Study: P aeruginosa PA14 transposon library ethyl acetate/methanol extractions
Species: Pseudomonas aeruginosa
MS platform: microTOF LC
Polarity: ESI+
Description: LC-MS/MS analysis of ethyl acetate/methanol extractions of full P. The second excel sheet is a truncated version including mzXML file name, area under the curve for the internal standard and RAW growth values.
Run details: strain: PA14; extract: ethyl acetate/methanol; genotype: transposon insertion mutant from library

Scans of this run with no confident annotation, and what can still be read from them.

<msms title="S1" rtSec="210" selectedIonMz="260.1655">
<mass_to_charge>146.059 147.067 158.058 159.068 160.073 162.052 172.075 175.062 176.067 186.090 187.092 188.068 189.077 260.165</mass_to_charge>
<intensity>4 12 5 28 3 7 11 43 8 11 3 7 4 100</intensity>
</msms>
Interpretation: Probably not a sample metabolite as such: calcium adduct ion, CaC15H26N+. (p = 0.70)

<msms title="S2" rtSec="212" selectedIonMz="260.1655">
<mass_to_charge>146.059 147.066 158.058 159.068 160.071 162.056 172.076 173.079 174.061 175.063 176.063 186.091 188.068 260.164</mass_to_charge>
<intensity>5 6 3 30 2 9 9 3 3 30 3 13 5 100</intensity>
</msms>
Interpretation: Probably not a sample metabolite as such: calcium adduct ion, CaC15H26N+. (p = 0.70)

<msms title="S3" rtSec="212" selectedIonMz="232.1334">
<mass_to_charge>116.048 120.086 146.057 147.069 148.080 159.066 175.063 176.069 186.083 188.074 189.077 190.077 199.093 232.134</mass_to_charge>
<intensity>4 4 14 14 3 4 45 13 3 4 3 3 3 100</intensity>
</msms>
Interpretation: Ion C14H18NO2+, likely [M+H]+ of C14H17NO2; structure open. (p = 0.88).
Possible structures for C14H17NO2 [M+H]+ (probability): 3-hydroxy-2-pentyl-1H-quinolin-4-one, CCCCCc1nc2ccccc2c(O)c1O (in silico) (0.14); not listed (0.86)
Fragment ions: 232.134 = precursor; 176.069 = C10H10NO2+; 116.048 = C8H6N+

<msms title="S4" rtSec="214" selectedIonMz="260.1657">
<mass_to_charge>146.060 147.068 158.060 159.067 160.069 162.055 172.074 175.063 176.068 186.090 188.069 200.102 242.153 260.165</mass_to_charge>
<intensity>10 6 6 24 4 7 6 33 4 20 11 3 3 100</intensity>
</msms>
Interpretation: Probably not a sample metabolite as such: calcium adduct ion, CaC15H26N+. (p = 0.70)

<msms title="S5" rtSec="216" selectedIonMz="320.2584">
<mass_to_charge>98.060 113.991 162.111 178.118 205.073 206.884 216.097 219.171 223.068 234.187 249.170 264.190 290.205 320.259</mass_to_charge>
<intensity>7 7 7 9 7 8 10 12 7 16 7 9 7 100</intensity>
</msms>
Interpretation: Best ion formula, uncertain: C20H34NO2+.

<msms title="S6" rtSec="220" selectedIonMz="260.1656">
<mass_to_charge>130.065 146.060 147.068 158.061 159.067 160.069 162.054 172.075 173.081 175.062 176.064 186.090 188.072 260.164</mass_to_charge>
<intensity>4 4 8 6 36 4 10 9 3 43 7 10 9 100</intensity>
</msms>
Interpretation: Probably not a sample metabolite as such: calcium adduct ion, CaC15H26N+. (p = 0.70)

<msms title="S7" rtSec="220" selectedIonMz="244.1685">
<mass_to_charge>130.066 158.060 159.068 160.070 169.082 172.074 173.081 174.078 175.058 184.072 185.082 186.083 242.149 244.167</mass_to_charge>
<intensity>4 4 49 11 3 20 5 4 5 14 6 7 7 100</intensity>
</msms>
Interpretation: Best ion formula, uncertain: C16H22NO+. This scan alone may not settle the call. (p = 0.74).
Fragment ions: 244.167 = precursor; 172.074 = C11H10NO+; 158.060 = C10H8NO+; 130.066 = C9H8N+

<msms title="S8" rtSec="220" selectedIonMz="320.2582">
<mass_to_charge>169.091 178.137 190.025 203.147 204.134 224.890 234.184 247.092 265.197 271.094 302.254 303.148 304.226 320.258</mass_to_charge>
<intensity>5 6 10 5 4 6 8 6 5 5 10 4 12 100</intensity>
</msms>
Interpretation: Best ion formula, uncertain: C20H34NO2+. This scan alone may not settle the call.

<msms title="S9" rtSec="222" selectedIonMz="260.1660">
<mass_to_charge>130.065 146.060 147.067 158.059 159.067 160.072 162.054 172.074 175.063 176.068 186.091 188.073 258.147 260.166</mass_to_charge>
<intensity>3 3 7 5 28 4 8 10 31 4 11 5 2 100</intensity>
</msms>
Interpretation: Probably not a sample metabolite as such: calcium adduct ion, CaC15H26N+. (p = 0.82)

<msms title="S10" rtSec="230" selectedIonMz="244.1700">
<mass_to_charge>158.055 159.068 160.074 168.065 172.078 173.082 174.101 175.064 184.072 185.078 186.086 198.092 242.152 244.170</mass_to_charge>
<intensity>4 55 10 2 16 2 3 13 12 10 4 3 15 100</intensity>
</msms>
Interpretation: [M+H]+ of C16H21NO, probably HHQ, CCCCCCCc1cc(=O)c2ccccc2[nH]1. (p = 0.85).
Possible structures for C16H21NO [M+H]+ (probability): HHQ, CCCCCCCc1cc(=O)c2ccccc2[nH]1 (0.85); not listed (0.15)
Fragment ions: 244.170 = precursor; 172.078 = C11H10NO+ (piece *CCc1cc(=O)c2ccccc2[nH]1)

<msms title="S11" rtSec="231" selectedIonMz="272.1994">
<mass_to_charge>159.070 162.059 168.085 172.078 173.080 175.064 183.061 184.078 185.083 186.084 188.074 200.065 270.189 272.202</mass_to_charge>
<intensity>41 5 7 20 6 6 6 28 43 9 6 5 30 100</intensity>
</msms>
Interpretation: Best ion formula, uncertain: C18H26NO+.

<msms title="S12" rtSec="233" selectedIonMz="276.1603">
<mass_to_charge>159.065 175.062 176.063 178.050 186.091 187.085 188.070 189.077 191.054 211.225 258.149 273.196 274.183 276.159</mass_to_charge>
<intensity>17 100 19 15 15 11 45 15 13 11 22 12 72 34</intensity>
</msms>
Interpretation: Best ion formula, uncertain: C16H22NO3+. (p = 0.63).
Fragment ions: 276.159 = precursor; 258.149 = C16H20NO2+; 188.070 = C11H10NO2+; 186.091 = C12H12NO+; 178.050 = C9H8NO3+

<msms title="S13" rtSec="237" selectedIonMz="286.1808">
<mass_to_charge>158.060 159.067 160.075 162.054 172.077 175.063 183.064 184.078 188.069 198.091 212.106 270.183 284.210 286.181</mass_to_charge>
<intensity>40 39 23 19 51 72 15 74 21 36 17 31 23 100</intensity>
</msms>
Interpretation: Tentatively CCCCCC=CCc1c(C)c(O)c2ccccc2[n+]1[O-] or a related isomer (C18H23NO2, [M+H]+). (p = 0.58).
Possible structures for C18H23NO2 [M+H]+ (probability): 1-hydroxy-2-(non-1-en-1-yl)quinolin-4-one, CCCCCCCC=Cc1cc(=O)c2ccccc2n1O (0.30); CCCCCC=CCc1c(C)c(O)c2ccccc2[n+]1[O-] (0.15); not listed (0.55)
Fragment ions: 286.181 = precursor; 212.106 = C14H14NO+; 198.091 = C13H12NO+; 188.069 = C11H10NO2+; 184.078 = C12H10NO+; 172.077 = C11H10NO+; 162.054 = C9H8NO2+; 160.075 = C10H10NO+; 158.060 = C10H8NO+

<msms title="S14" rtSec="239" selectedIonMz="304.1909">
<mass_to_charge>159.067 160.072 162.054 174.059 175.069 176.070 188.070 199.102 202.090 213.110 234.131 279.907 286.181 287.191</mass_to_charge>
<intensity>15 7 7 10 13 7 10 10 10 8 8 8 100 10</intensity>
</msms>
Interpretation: Best ion formula, uncertain: C18H26NO3+. (p = 0.60).
Fragment ions: 286.181 = C18H24NO2+; 188.070 = C11H10NO2+; 176.070 = C10H10NO2+; 162.054 = C9H8NO2+

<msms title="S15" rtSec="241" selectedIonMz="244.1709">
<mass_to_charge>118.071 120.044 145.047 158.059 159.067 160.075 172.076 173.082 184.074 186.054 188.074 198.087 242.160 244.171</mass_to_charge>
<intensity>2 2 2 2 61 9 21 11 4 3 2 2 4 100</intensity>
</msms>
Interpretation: Tentatively HHQ, CCCCCCCc1cc(=O)c2ccccc2[nH]1 (C16H21NO, [M+H]+). This scan alone may not settle the call. (p = 0.66).
Possible structures for C16H21NO [M+H]+ (probability): HHQ, CCCCCCCc1cc(=O)c2ccccc2[nH]1 (0.66); not listed (0.34)
Fragment ions: 244.171 = precursor; 172.076 = C11H10NO+; 160.075 = C10H10NO+; 158.059 = C10H8NO+
